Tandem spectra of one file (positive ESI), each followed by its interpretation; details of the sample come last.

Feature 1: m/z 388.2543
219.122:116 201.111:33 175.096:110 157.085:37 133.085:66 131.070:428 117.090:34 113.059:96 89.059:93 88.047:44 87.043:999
Tentatively Octaethylene glycol, OCCOCCOCCOCCOCCOCCOCCOCCO or a related isomer (C16H34O9, [M+NH4]+). Likely class: Organooxygen compounds. Confidence 0.66. RT = 233 s.
Structure candidates for C16H34O9 [M+NH4]+, most likely first: Octaethylene glycol, OCCOCCOCCOCCOCCOCCOCCOCCO 0.33; other 0.67
Peak formulas, by exact mass: 175.096: C8H15O4+; 133.085: C6H13O3+; 131.070: C6H11O3+; 113.059: C6H9O2+; 89.059: C4H9O2+; 87.043: C4H7O2+

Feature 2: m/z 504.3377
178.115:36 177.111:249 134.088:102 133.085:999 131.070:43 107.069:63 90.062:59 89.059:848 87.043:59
Tentatively CCOCCOCCOCCOCCOCCOCCOCCOCCOCCOCCO (C22H46O11, [M+NH4]+). Likely class: Organooxygen compounds. Confidence 0.63. RT = 219 s.
Structure candidates for C22H46O11 [M+NH4]+, most likely first: CCOCCOCCOCCOCCOCCOCCOCCOCCOCCOCCO 0.63; OCCOCCOCCOCCOCCCCOCCOCCOCCOCCOCCO 0.03; other 0.34
Peak formulas, by exact mass: 177.111: C8H17O4+; 133.085: C6H13O3+; 131.070: C6H11O3+; 107.069: C4H11O3+; 89.059: C4H9O2+; 87.043: C4H7O2+

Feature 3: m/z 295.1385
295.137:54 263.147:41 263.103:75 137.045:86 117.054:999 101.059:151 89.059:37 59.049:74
Likely formula C12H22O8 ([M+H]+, ion C12H23O8+). Confidence 0.85. RT = 239 s.
Structure candidates for C12H22O8 [M+H]+, most likely first: COC(=O)COCCOCCOCCOCC(=O)OC 0.18; O=C(O)CCOCCOCCOCCOCCC(=O)O 0.06; COCC(=O)OCCOCCOCCOC(=O)COC 0.03; other 0.73
Peak formulas, by exact mass: 295.137: precursor; 117.054: C5H9O3+; 101.059: C5H9O2+; 59.049: C3H7O+

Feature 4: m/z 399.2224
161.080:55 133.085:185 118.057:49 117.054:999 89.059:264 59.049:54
Tentatively COC(=O)COCCOCCOCCOCCOCCOCCOCCO (C17H34O10, [M+H]+). Likely class: Carboxylic acids and derivatives. Confidence 0.60. RT = 235 s.
Structure candidates for C17H34O10 [M+H]+, most likely first: COC(=O)COCCOCCOCCOCCOCCOCCOCCO 0.60; O=C(O)CCOCCOCCOCCOCCOCCOCCOCCO 0.05; other 0.35
Peak formulas, by exact mass: 161.080: C7H13O4+; 133.085: C6H13O3+; 117.054: C5H9O3+; 89.059: C4H9O2+; 59.049: C3H7O+

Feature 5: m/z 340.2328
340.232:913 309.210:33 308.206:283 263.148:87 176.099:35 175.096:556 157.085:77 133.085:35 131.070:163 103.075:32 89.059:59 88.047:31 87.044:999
Tentative composition C15H34NO7+. This scan alone may not settle the call. Confidence 0.75. RT = 217 s.
Peak formulas, by exact mass: 340.232: precursor; 308.206: C14H30NO6+; 263.148: C12H23O6+; 175.096: C8H15O4+; 157.085: C8H13O3+; 131.070: C6H11O3+; 89.059: C4H9O2+; 87.044: C4H7O2+

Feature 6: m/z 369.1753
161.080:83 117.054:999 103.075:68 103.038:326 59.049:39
Tentatively COC(=O)COCCOCCOCCOCCOCCOCC(=O)O (C15H28O10, [M+H]+). Likely class: Carboxylic acids and derivatives. Confidence 0.63. RT = 224 s.
Structure candidates for C15H28O10 [M+H]+, most likely first: COC(=O)COCCOCCOCCOCCOCCOCC(=O)O 0.63; other 0.37
Peak formulas, by exact mass: 161.080: C7H13O4+; 117.054: C5H9O3+; 103.075: C5H11O2+; 103.038: C4H7O3+

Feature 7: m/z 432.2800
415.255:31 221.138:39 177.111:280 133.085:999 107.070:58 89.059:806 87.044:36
[M+NH4]+ of C18H38O10, probably Nonaethylene glycol, OCCOCCOCCOCCOCCOCCOCCOCCOCCO. Likely class: Organooxygen compounds. Confidence 0.88. RT = 208 s.
Structure candidates for C18H38O10 [M+NH4]+, most likely first: Nonaethylene glycol, OCCOCCOCCOCCOCCOCCOCCOCCOCCO 0.88; other 0.12
Peak formulas, by exact mass: 177.111: C8H17O4+ (*CCOCCOCCOCCO); 133.085: C6H13O3+ (*CCOCCOCCO); 107.070: C4H11O3+ (*OCCOCCO); 89.059: C4H9O2+ (*CCOCCO)

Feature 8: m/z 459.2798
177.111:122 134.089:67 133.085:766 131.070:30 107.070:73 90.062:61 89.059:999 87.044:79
[M+H]+ of C20H42O11, probably decaethylene glycol, OCCOCCOCCOCCOCCOCCOCCOCCOCCOCCO. Likely class: Organooxygen compounds. Confidence 0.71. RT = 200 s.
Structure candidates for C20H42O11 [M+H]+, most likely first: decaethylene glycol, OCCOCCOCCOCCOCCOCCOCCOCCOCCOCCO 0.71; other 0.29
Peak formulas, by exact mass: 177.111: C8H17O4+ (*CCOCCOCCOCCO); 133.085: C6H13O3+ (*CCOCCOCCO); 107.070: C4H11O3+ (*OCCOCCO); 89.059: C4H9O2+ (*CCOCCO); 87.044: C4H7O2+

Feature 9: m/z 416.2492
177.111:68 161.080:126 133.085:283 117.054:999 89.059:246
[M+NH4]+ of C17H34O10, probably COC(=O)COCCOCCOCCOCCOCCOCCOCCO. Likely class: Carboxylic acids and derivatives. Confidence 0.70. RT = 234 s.
Structure candidates for C17H34O10 [M+NH4]+, most likely first: COC(=O)COCCOCCOCCOCCOCCOCCOCCO 0.70; O=C(O)CCOCCOCCOCCOCCOCCOCCOCCO 0.04; other 0.26
Peak formulas, by exact mass: 177.111: C8H17O4+ (*CCOCCOCCOCCO); 161.080: C7H13O4+; 133.085: C6H13O3+ (*CCOCCOCCO); 117.054: C5H9O3+; 89.059: C4H9O2+ (*CCOCCO)

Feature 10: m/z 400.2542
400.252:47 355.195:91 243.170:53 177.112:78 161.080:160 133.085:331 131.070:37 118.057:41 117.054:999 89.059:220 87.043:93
Likely formula C17H34O9 ([M+NH4]+, ion C17H38NO9+). Likely class: Carboxylic acids and derivatives. Confidence 0.87. RT = 221 s.
Structure candidates for C17H34O9 [M+NH4]+, most likely first: CCOCCOCCOCCOCCOCCOCCOCC(=O)OC 0.50; CCOC(=O)CCOCCOCCOCCOCCOCCOCCO 0.14; other 0.36
Peak formulas, by exact mass: 400.252: precursor; 355.195: C15H31O9+; 177.112: C8H17O4+; 161.080: C7H13O4+; 133.085: C6H13O3+; 117.054: C5H9O3+; 89.059: C4H9O2+; 87.043: C4H7O2+

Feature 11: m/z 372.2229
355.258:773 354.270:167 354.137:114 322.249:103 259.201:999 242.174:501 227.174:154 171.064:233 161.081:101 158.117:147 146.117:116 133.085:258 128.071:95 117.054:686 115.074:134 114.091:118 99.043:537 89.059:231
Composition C15H34NO9+; not identified further. Likely class: Carboxylic acids and derivatives. This scan alone may not settle the call. Confidence 0.98. RT = 223 s.
Peak formulas, by exact mass: 242.174: C13H24NO3+; 171.064: C8H11O4+; 158.117: C8H16NO2+; 133.085: C6H13O3+; 117.054: C5H9O3+; 115.074: C6H11O2+; 99.043: C5H7O2+; 89.059: C4H9O2+

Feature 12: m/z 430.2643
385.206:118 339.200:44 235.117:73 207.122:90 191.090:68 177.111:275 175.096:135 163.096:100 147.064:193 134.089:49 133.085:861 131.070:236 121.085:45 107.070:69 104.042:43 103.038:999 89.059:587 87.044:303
Tentatively CCOC(=O)COCCOCCOCCOCCOCCOCCOCCO (C18H36O10, [M+NH4]+). Likely class: Carboxylic acids and derivatives. Confidence 0.68. RT = 197 s.
Structure candidates for C18H36O10 [M+NH4]+, most likely first: CCOC(=O)COCCOCCOCCOCCOCCOCCOCCO 0.68; COC(=O)CCOCCOCCOCCOCCOCCOCCOCCO 0.05; other 0.27
Peak formulas, by exact mass: 385.206: C16H33O10+; 339.200: C15H31O8+; 235.117: C10H19O6+; 207.122: C9H19O5+; 191.090: C8H15O5+; 177.111: C8H17O4+; 175.096: C8H15O4+; 163.096: C7H15O4+; 147.064: C6H11O4+; 133.085: C6H13O3+; 131.070: C6H11O3+; 121.085: C5H13O3+; 107.070: C4H11O3+; 103.038: C4H7O3+; 89.059: C4H9O2+; 87.044: C4H7O2+

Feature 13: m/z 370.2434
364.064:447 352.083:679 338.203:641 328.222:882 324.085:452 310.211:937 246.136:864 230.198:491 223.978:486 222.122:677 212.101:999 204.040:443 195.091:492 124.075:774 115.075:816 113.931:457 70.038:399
Tentative composition C16H36NO8+. This ion alone may not settle the call. RT = 226 s

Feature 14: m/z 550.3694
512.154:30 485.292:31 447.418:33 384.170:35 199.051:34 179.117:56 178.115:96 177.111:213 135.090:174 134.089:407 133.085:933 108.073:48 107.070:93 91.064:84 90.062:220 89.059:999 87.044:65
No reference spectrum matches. No confident formula. Small ions: 133.085 C6H13O3+, 107.070 C4H11O3+, 89.059 C4H9O2+, 87.044 C4H7O2+. Commonly read as 133.085 (polyethylene glycol unit), 89.059 (polyethylene glycol unit), though other structures fit. RT = 230 s

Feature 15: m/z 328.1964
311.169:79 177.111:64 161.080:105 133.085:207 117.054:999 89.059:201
[M+NH4]+ of C13H26O8, probably COC(=O)COCCOCCOCCOCCOCCO. Likely class: Carboxylic acids and derivatives. Confidence 0.73. RT = 202 s.
Structure candidates for C13H26O8 [M+NH4]+, most likely first: COC(=O)COCCOCCOCCOCCOCCO 0.73; other 0.27
Peak formulas, by exact mass: 311.169: C13H27O8+; 177.111: C8H17O4+ (*CCOCCOCCOCCO); 161.080: C7H13O4+; 133.085: C6H13O3+ (*CCOCCOCCO); 117.054: C5H9O3+; 89.059: C4H9O2+ (*CCOCCO)

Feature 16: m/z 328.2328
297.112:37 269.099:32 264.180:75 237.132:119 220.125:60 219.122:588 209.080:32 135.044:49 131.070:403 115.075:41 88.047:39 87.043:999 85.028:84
Tentatively CCOCCOCCOCCOCCOCCOCCO (C14H30O7, [M+NH4]+). Likely class: Organooxygen compounds. This scan alone may not settle the call. Confidence 0.57. RT = 199 s.
Structure candidates for C14H30O7 [M+NH4]+, most likely first: CCOCCOCCOCCOCCOCCOCCO 0.57; other 0.43
Peak formulas, by exact mass: 264.180: C12H26NO5+; 135.044: C8H7O2+; 131.070: C6H11O3+; 115.075: C6H11O2+; 87.043: C4H7O2+; 85.028: C4H5O2+

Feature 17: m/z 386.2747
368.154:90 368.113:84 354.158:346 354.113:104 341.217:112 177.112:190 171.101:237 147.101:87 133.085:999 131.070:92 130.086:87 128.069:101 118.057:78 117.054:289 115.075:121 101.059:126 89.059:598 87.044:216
Tentative composition C17H40NO8+. Confidence 0.58. RT = 205 s.
Peak formulas, by exact mass: 177.112: C8H17O4+; 171.101: C9H15O3+; 147.101: C7H15O3+; 133.085: C6H13O3+; 131.070: C6H11O3+; 117.054: C5H9O3+; 115.075: C6H11O2+; 101.059: C5H9O2+; 89.059: C4H9O2+; 87.044: C4H7O2+

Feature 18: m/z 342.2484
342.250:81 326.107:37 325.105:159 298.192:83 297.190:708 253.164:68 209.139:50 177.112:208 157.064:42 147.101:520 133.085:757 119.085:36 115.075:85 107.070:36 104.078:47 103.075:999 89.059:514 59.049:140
Likely formula C15H32O7 ([M+NH4]+, ion C15H36NO7+). This scan alone may not settle the call. Confidence 0.73. RT = 199 s.
Peak formulas, by exact mass: 342.250: precursor; 297.190: C13H29O7+; 253.164: C11H25O6+; 177.112: C8H17O4+; 147.101: C7H15O3+; 133.085: C6H13O3+; 115.075: C6H11O2+; 103.075: C5H11O2+; 89.059: C4H9O2+; 59.049: C3H7O+

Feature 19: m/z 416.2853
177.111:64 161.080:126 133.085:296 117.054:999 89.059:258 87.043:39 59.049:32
Likely formula C18H38O9 ([M+NH4]+, ion C18H42NO9+). Confidence 0.85. RT = 234 s.
Peak formulas, by exact mass: 177.111: C8H17O4+; 161.080: C7H13O4+; 133.085: C6H13O3+; 117.054: C5H9O3+; 89.059: C4H9O2+

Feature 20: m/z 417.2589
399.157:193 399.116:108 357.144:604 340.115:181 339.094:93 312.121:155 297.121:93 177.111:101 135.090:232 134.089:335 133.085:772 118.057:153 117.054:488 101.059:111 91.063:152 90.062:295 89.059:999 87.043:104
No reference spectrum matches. No confident formula. Small ions: 133.085 C6H13O3+, 117.054 C5H9O3+, 101.059 C5H9O2+, 89.059 C4H9O2+, 87.043 C4H7O2+. Commonly read as 133.085 (polyethylene glycol unit), 89.059 (polyethylene glycol unit), though other structures fit. RT = 209 s

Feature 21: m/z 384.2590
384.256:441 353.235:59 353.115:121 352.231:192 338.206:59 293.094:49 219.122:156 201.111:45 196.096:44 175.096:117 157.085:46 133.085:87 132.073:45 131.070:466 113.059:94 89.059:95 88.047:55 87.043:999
Tentative composition C17H38NO8+. This ion alone may not settle the call. Confidence 0.88. RT = 238 s.
Peak formulas, by exact mass: 384.256: precursor; 352.231: C16H34NO7+; 201.111: C10H17O4+; 196.096: C10H14NO3+; 175.096: C8H15O4+; 157.085: C8H13O3+; 133.085: C6H13O3+; 131.070: C6H11O3+; 113.059: C6H9O2+; 89.059: C4H9O2+; 87.043: C4H7O2+

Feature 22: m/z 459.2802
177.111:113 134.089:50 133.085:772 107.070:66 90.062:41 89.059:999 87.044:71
[M+H]+ of C20H42O11, probably decaethylene glycol, OCCOCCOCCOCCOCCOCCOCCOCCOCCOCCO. Likely class: Organooxygen compounds. Confidence 0.72. RT = 221 s.
Structure candidates for C20H42O11 [M+H]+, most likely first: decaethylene glycol, OCCOCCOCCOCCOCCOCCOCCOCCOCCOCCO 0.72; other 0.28
Peak formulas, by exact mass: 177.111: C8H17O4+ (*CCOCCOCCOCCO); 133.085: C6H13O3+ (*CCOCCOCCO); 107.070: C4H11O3+ (*OCCOCCO); 89.059: C4H9O2+ (*CCOCCO); 87.044: C4H7O2+

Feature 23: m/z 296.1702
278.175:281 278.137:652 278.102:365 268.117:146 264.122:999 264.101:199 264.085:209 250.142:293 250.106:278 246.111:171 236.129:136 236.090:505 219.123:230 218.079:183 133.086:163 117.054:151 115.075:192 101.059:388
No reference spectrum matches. No confident formula. Small ions: 133.086 C6H13O3+, 117.054 C5H9O3+, 115.075 C6H11O2+, 101.059 C5H9O2+. Commonly read as 133.086 (polyethylene glycol unit), though other structures fit. RT = 218 s

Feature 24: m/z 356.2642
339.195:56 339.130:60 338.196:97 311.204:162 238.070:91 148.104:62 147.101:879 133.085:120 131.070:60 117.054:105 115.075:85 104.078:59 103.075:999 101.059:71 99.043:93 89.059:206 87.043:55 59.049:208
Likely formula C16H34O7 ([M+NH4]+, ion C16H38NO7+). Likely class: Organooxygen compounds. Confidence 0.84. RT = 228 s.
Structure candidates for C16H34O7 [M+NH4]+, most likely first: CCCOCCOCCOCCOCCOCCOCCOC 0.08; COCCOCCOCCOCCOCCOCCOC(C)C 0.06; other 0.86
Peak formulas, by exact mass: 311.204: C14H31O7+; 147.101: C7H15O3+; 133.085: C6H13O3+; 131.070: C6H11O3+; 117.054: C5H9O3+; 115.075: C6H11O2+; 103.075: C5H11O2+; 101.059: C5H9O2+; 99.043: C5H7O2+; 89.059: C4H9O2+; 87.043: C4H7O2+; 59.049: C3H7O+

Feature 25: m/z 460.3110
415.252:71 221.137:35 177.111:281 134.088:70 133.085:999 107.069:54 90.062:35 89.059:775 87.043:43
Tentatively PEG-10EO, CCOCCOCCOCCOCCOCCOCCOCCOCCOCCO (C20H42O10, [M+NH4]+). Likely class: Organooxygen compounds. Confidence 0.55. RT = 208 s.
Structure candidates for C20H42O10 [M+NH4]+, most likely first: PEG-10EO, CCOCCOCCOCCOCCOCCOCCOCCOCCOCCO 0.55; other 0.45
Peak formulas, by exact mass: 415.252: C18H39O10+; 177.111: C8H17O4+; 133.085: C6H13O3+; 107.069: C4H11O3+; 89.059: C4H9O2+; 87.043: C4H7O2+

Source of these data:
Source given for the study: environmental samples
Mass spectrometer: LTQ Orbitrap Elite
Study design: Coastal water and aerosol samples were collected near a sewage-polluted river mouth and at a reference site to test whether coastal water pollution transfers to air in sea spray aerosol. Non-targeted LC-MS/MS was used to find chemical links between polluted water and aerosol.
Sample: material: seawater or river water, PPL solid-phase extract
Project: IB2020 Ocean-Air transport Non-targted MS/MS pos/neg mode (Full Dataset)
